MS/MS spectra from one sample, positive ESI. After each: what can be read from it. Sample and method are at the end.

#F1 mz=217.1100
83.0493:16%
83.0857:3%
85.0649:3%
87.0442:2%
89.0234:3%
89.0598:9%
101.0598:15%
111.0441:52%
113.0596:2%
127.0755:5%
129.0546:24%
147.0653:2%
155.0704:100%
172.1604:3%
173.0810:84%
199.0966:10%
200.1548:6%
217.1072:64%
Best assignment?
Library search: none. Formula: undetermined. By mass alone: 83.0493 C5H7O+. Retention time: 4.7 min.

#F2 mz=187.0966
81.0700:36% (C6H9+)
83.0492:15% (C5H7O+)
88.0217:17%
90.9478:15%
95.0856:39% (C7H11+ (loss of C2H4O4))
99.0805:55% (C6H11O+ (loss of C3H4O3))
107.0854:15% (C8H11+ (loss of CH4O4))
109.0648:39% (C7H9O+ (loss of C2H6O3))
109.1014:26% (C8H13+ (loss of CH2O4))
111.0442:15% (C6H7O2+ (loss of C3H8O2))
113.0598:100% (C6H9O2+ (loss of C3H6O2))
123.0806:19% (C8H11O+ (loss of CH2O2 + H2O))
123.1168:64%
123.9456:15%
127.0754:38% (C7H11O2+ (loss of C2H4O2))
133.1015:14%
151.1119:86%
155.0705:66% (C8H11O3+ (loss of CH4O))
163.9404:22%
169.1225:96%
181.9513:14%
187.0965:30% (C9H15O4+ precursor)
What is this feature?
C9H15O4+; most likely C9H14O4 as [M+H]+. No structure assigned. (p = 0.76). Retention time: 4.8 min.

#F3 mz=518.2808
87.0442:6% (C4H7O2+)
89.0599:7% (C4H9O2+)
103.0391:53% (C4H7O3+)
103.0754:6% (C5H11O2+)
117.0547:100% (C5H9O3+)
131.0704:2%
133.0861:5% (C6H13O3+)
147.0654:6% (C6H11O4+)
147.1018:3%
161.0811:12% (C7H13O4+)
191.0916:3%
207.1228:2%
235.1182:3%
518.2818:3% (C21H44NO13+ precursor)
Identity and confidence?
Tentatively COC(=O)COCCOCCOCCOCCOCCOCCOCCOCCOCC(=O)O (C21H40O13, [M+NH4]+). (p = 0.67). Retention time: 4.9 min.
Ranked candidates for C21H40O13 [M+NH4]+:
- COC(=O)COCCOCCOCCOCCOCCOCCOCCOCCOCC(=O)O, p=0.67
- other, p=0.33

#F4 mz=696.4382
87.0442:16% (C4H7O2+)
89.0598:100% (C4H9O2+ from *CCOCCO)
131.0703:4%
133.0860:73% (C6H13O3+ from *CCOCCOCCO)
177.1127:19% (C8H17O4+ from *CCOCCOCCOCCO)
520.6454:2%
682.3544:2%
What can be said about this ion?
[M+NH4]+ of C30H62O16, probably HO-PEG15-OH, OCCOCCOCCOCCOCCOCCOCCOCCOCCOCCOCCOCCOCCOCCOCCO. (p = 0.89). Retention time: 4.9 min.
Ranked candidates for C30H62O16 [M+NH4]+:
- HO-PEG15-OH, OCCOCCOCCOCCOCCOCCOCCOCCOCCOCCOCCOCCOCCOCCOCCO, p=0.89
- other, p=0.11

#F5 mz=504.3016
87.0442:5% (C4H7O2+)
89.0599:35% (C4H9O2+ from *CCOCCO)
117.0548:100% (C5H9O3+)
133.0861:26% (C6H13O3+ from *CCOCCOCCO)
161.0810:11% (C7H13O4+)
177.1125:7% (C8H17O4+ from *CCOCCOCCOCCO)
487.2767:5% (C21H43O12+ (loss of NH3))
Which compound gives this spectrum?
[M+NH4]+ of C21H42O12, probably COC(=O)COCCOCCOCCOCCOCCOCCOCCOCCOCCO. (p = 0.79). Retention time: 4.8 min.
Ranked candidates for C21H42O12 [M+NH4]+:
- COC(=O)COCCOCCOCCOCCOCCOCCOCCOCCOCCO, p=0.79
- other, p=0.21

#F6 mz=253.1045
107.0468:100% (C5H8NaO+)
109.0649:7% (C7H9O+)
113.0597:19% (C6H9O2+)
119.0856:9% (C9H11+)
123.0805:11% (C8H11O+)
133.1013:8% (C10H13+)
147.0806:10% (C10H11O+)
147.1169:8%
161.0962:10% (C11H13O+ (loss of H5NaO4))
175.0754:9% (C11H11O2+ (loss of H7NaO3))
175.1118:10%
177.0890:23% (C9H14NaO2+ (loss of C2H4O3))
189.0910:7%
189.1277:9%
193.0863:11% (C11H13O3+ (loss of H5NaO2))
195.1003:10% (C9H16NaO3+ (loss of C2H2O2))
207.1022:11%
207.1377:13%
217.1221:9%
235.0970:9%
235.1323:15%
253.1048:83% (C11H18NaO5+ precursor)
What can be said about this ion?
C11H18NaO5+; most likely C11H18O5 as [M+Na]+. No structure assigned. A better scan would help confirm this. (p = 0.77). Retention time: 4.7 min.

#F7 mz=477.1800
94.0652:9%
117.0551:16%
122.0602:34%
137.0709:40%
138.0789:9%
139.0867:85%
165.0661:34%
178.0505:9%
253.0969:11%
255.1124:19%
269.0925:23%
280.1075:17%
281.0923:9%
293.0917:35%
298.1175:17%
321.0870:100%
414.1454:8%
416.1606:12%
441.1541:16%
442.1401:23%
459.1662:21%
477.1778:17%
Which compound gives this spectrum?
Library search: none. Formula: undetermined. By mass alone: 139.0867 C7H11N2O+, 137.0709 C7H9N2O+, 122.0602 C7H8NO+, 117.0551 C5H9O3+, 94.0652 C6H8N+. Retention time: 4.7 min.

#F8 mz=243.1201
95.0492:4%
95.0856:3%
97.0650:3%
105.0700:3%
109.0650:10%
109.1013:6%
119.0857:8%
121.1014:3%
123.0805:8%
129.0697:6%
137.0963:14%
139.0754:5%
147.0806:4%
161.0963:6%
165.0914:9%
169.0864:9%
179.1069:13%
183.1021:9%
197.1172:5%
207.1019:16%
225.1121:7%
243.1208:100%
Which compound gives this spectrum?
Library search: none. Formula: undetermined. By mass alone: 169.0864 C9H13O3+, 129.0697 C10H9+, 119.0857 C9H11+, 105.0700 C8H9+. Retention time: 4.6 min.

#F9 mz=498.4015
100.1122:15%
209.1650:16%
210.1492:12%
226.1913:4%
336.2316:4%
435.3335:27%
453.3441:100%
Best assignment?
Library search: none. Formula: undetermined. Losses from the precursor: C2H7N to 453.3441. By mass alone: 100.1122 C6H14N+. Retention time: 4.6 min.

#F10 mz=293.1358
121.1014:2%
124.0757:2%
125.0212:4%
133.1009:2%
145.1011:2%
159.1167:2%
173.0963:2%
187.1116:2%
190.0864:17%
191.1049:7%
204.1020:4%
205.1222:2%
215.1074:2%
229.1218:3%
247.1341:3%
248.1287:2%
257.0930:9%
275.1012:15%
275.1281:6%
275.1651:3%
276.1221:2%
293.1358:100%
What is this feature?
C14H22NaO5+; most likely C14H22O5 as [M+Na]+. No structure assigned. Retention time: 4.7 min.

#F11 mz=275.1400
97.0651:2%
101.0599:2%
111.0443:5% (C6H7O2+)
114.0915:45% (C6H12NO+)
115.0948:35%
123.0807:2%
147.0807:2%
210.9504:2%
212.1068:10% (C14H14NO+ (loss of CH5NO2))
215.1071:2%
215.1467:2%
225.1321:2%
228.0897:24% (C13H12N2O2+•)
229.0757:2%
229.0979:31% (C13H13N2O2+ (loss of C2H6O))
229.1345:5% (C14H17N2O+ (loss of CH2O2))
239.1188:5% (C15H15N2O+ (loss of 2 H2O))
242.1051:39% (C14H14N2O2+•)
243.1426:5%
257.1288:100% (C15H17N2O2+ (loss of H2O))
275.1385:52% (C15H19N2O3+ precursor)
Annotation?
C15H19N2O3+; most likely C15H18N2O3 as [M+H]+. No structure assigned. (p = 0.89). Retention time: 4.7 min.

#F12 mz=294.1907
83.0497:8% (C5H7O+)
85.0653:10% (C5H9O+)
102.0551:100%
109.0648:7% (C7H9O+)
115.0757:10% (C6H11O2+)
117.0911:50% (C6H13O2+)
119.0864:7% (C9H11+)
124.0761:9%
129.0547:8% (C6H9O3+)
135.0801:7% (C9H11O+)
161.0816:10% (C7H13O4+)
175.1335:7% (C9H19O3+)
187.0969:9%
217.1079:28% (C10H17O5+ (loss of C3H11NO))
234.1133:26%
248.1295:19%
249.1314:7%
253.1056:20%
262.1062:10%
276.0959:7%
276.1256:37%
276.1588:11%
Which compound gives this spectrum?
Ion formula probably C13H28NO6+. A better scan would help confirm this. (p = 0.79). Retention time: 4.8 min.

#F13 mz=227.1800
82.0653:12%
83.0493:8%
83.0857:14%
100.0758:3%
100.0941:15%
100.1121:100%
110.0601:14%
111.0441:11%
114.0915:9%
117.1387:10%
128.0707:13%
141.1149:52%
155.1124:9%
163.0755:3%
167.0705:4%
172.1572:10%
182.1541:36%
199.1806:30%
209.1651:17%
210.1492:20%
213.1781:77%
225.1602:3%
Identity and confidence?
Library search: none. Formula: undetermined. By mass alone: 83.0857 C6H11+. Retention time: 4.6 min.

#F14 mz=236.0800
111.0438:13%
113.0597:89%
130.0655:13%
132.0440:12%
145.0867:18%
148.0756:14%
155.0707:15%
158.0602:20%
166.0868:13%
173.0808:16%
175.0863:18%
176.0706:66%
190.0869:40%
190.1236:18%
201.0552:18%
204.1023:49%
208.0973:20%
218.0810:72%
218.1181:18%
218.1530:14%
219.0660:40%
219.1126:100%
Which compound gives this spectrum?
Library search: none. Formula: undetermined. By mass alone: 166.0868 C9H12NO2+, 155.0707 C8H11O3+, 145.0867 C7H13O3+, 130.0655 C9H8N+, 113.0597 C6H9O2+. Retention time: 4.6 min.

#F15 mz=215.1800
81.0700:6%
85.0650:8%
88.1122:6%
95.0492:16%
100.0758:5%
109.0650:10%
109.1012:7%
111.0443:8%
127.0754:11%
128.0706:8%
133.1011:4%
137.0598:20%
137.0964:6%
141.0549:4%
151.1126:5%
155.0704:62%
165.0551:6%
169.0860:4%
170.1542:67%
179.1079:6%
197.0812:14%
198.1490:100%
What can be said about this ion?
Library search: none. Formula: undetermined. By mass alone: 109.1012 C8H13+, 81.0700 C6H9+. Retention time: 4.8 min.

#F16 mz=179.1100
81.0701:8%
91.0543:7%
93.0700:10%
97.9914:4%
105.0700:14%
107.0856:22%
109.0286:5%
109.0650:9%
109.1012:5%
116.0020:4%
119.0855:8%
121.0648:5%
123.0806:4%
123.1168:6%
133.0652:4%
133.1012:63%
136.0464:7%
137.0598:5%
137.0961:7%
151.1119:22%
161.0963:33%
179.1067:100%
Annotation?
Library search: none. Formula: undetermined. Retention time: 4.9 min.

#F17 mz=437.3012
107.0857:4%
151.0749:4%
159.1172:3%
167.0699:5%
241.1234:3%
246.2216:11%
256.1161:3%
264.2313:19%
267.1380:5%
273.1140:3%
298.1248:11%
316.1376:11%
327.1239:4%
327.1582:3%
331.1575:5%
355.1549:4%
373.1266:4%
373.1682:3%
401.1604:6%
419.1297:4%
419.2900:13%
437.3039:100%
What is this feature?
Ion formula probably C24H41N2O5+. Retention time: 4.9 min.

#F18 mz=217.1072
83.0493:15% (C5H7O+)
83.0857:2%
85.0649:3%
89.0235:3%
89.0598:11% (C4H9O2+)
101.0598:14% (C5H9O2+)
111.0441:56% (C6H7O2+)
127.0754:5% (C7H11O2+ (loss of C3H6O3))
129.0546:26% (C6H9O3+ (loss of C4H8O2))
147.0650:3%
155.0704:100% (C8H11O3+ (loss of C2H6O2))
173.0810:92% (C8H13O4+ (loss of C2H4O))
199.0966:11% (C10H15O4+ (loss of H2O))
217.1073:72% (C10H17O5+ precursor)
Identity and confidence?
Tentatively Lactone G (AA-DEG), O=C1CCCCC(=O)OCCOCCO1 (C10H16O5, [M+H]+). (p = 0.63). Retention time: 4.6 min.
Ranked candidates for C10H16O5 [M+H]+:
- Lactone G (AA-DEG), O=C1CCCCC(=O)OCCOCCO1, p=0.63
- other, p=0.37

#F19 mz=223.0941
107.0856:10% (C8H11+)
109.0647:6% (C7H9O+)
119.0855:6% (C9H11+)
121.0650:6% (C8H9O+)
121.1012:10% (C9H13+)
123.0804:9% (C8H11O+)
135.0805:11% (C9H11O+ (loss of CH5NaO3))
135.1171:6%
137.0961:6% (C9H13O+ (loss of CH3NaO3))
149.0239:7%
149.0962:10% (C10H13O+ (loss of H3NaO3))
159.1169:7%
163.0753:8% (C10H11O2+ (loss of H5NaO2))
163.1118:22%
165.0916:6% (C10H13O2+ (loss of H3NaO2))
167.0703:7% (C9H11O3+ (loss of CH5NaO))
177.0908:17%
177.1269:7%
199.9964:7%
205.0862:8%
205.1213:12%
223.0947:100% (C10H16NaO4+ precursor)
What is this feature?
Ion formula probably C10H16NaO4+. (p = 0.68). Retention time: 4.9 min.

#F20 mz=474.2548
87.0442:4% (C4H7O2+)
89.0598:5% (C4H9O2+)
103.0391:48% (C4H7O3+)
103.0754:7% (C5H11O2+)
117.0547:100% (C5H9O3+ from *CCOCC(=O)OC)
131.0701:2%
133.0859:4% (C6H13O3+)
147.0653:6% (C6H11O4+)
147.1016:3%
161.0811:11% (C7H13O4+ from *CCOCCOCC(=O)OC)
191.0916:2%
235.1183:3%
474.2534:2% (C19H40NO12+ precursor)
What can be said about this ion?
[M+NH4]+ of C19H36O12, probably COC(=O)COCCOCCOCCOCCOCCOCCOCCOCC(=O)O. (p = 0.72). Retention time: 4.7 min.
Ranked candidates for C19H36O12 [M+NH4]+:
- COC(=O)COCCOCCOCCOCCOCCOCCOCCOCC(=O)O, p=0.72
- other, p=0.28

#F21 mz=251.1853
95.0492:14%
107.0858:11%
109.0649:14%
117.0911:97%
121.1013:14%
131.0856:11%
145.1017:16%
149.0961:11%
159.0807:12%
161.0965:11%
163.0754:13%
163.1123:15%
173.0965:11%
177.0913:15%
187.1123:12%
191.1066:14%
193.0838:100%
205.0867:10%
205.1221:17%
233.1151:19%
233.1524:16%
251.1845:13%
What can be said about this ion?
Ion formula C12H27O5+; adduct and structure open. A better scan would help confirm this. Retention time: 4.6 min.

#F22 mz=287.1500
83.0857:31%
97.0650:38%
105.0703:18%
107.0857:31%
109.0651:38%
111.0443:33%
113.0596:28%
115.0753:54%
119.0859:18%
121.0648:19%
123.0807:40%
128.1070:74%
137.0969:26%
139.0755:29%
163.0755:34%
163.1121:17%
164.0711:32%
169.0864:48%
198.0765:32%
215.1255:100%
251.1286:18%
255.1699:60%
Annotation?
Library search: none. Formula: undetermined. Losses from the precursor: 2 H2O to 251.1286, C6H12O6 to 107.0857. By mass alone: 169.0864 C9H13O3+, 163.1121 C11H15O+, 137.0969 C9H13O+, 128.1070 C7H14NO+, 123.0807 C8H11O+, 121.0648 C8H9O+, 119.0859 C9H11+, 115.0753 C6H11O2+, 113.0596 C6H9O2+, 111.0443 C6H7O2+, 109.0651 C7H9O+, 107.0857 C8H11+, 105.0703 C8H9+, 97.0650 C6H9O+, 83.0857 C6H11+. Retention time: 4.7 min.

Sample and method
Organism or sample type: Pseudo-nitzschia galaxiae
Mass spectrometer: Q-Exactive
Extract: filtered (DOM)
Material: culture dissolved organic matter
Study: Pseudonitzschia Metabolomes
MassIVE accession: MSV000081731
